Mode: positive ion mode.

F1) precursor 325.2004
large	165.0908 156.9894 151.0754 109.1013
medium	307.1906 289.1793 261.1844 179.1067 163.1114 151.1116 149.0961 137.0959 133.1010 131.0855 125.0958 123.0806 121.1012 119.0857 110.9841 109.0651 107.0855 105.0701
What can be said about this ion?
By mass alone: 163.1114 C11H15O+, 151.1116 C10H15O+, 149.0961 C10H13O+, 137.0959 C9H13O+, 133.1010 C10H13+, 131.0855 C10H11+, 125.0958 C8H13O+, 123.0806 C8H11O+, 121.1012 C9H13+, 119.0857 C9H11+, 109.1013 C8H13+, 109.0651 C7H9O+, 107.0855 C8H11+, 105.0701 C8H9+. Observed at 4.6 min.

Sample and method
Organisms in the study include: Homo sapiens, Felis catus
Instrument: qExactive
Sample: method: C18 reversed phase, positive mode, QExactive, data-dependent MS/MS; extract: 70% methanol swab extract
Study: Fermentation Festival Samples GNPS
MassIVE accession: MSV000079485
